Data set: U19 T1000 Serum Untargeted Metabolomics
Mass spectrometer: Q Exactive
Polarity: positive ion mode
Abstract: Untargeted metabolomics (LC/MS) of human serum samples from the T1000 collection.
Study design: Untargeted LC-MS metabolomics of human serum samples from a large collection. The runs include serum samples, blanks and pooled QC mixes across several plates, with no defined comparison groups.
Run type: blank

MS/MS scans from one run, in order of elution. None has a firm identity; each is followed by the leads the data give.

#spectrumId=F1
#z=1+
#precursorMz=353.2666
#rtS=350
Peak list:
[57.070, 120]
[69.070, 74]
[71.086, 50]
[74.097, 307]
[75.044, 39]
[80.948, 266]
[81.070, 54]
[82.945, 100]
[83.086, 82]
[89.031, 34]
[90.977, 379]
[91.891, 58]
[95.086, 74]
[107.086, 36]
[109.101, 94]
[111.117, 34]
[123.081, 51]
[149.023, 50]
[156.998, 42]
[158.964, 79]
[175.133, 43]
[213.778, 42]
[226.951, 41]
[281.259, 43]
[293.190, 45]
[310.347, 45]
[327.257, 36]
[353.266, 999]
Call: Ion formula C19H38NaO4+; adduct and structure open. This ion alone may not settle the call.

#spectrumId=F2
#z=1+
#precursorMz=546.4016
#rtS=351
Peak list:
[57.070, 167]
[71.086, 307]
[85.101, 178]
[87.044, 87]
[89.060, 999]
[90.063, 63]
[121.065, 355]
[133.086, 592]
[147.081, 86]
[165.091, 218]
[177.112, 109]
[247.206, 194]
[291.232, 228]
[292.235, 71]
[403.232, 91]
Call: [M+NH4]+ of C29H52O8; a weak lead is CCCCCCCCCc1ccc(OCCOCCOCCOCCOCCOCCOCCO)cc1 or something close to it. Class: Benzene and substituted derivatives. Estimated probability 0.52.
Ranked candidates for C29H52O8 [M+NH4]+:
  0.22 CCCCCCCCCc1ccc(OCCOCCOCCOCCOCCOCCOCCO)cc1
  0.18 CCCCCCC(C)(C)c1ccc(OCCOCCOCCOCCOCCOCCOCCO)cc1
  0.60 something else
Peaks:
  57.070 = C4H9+
  71.086 = C5H11+
  85.101 = C6H13+
  87.044 = C4H7O2+
  121.065 = C8H9O+
  147.081 = C10H11O+
  165.091 = C10H13O2+
  247.206 = C17H27O+
  291.232 = C19H31O2+
  403.232 = C20H35O8+ (C9H21N lost)

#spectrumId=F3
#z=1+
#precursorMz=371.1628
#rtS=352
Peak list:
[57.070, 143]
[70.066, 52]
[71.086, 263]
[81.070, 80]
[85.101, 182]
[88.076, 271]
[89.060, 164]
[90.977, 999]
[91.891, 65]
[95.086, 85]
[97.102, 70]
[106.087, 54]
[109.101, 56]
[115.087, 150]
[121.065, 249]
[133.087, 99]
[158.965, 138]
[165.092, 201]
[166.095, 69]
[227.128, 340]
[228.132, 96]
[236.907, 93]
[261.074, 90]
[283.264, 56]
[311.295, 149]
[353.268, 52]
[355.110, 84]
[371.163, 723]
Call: Fragments with one fitting formula: 165.092 C10H13O2+, 133.087 C6H13O3+, 121.065 C8H9O+, 115.087 C5H11N2O+, 109.101 C8H13+, 106.087 C4H12NO2+, 97.102 C7H13+, 95.086 C7H11+, 89.060 C4H9O2+, 88.076 C4H10NO+, 85.101 C6H13+, 81.070 C6H9+, 71.086 C5H11+, 70.066 C4H8N+. Often a marker: 89.060 (polyethylene glycol unit); isomers are possible. No formula scored well. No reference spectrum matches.
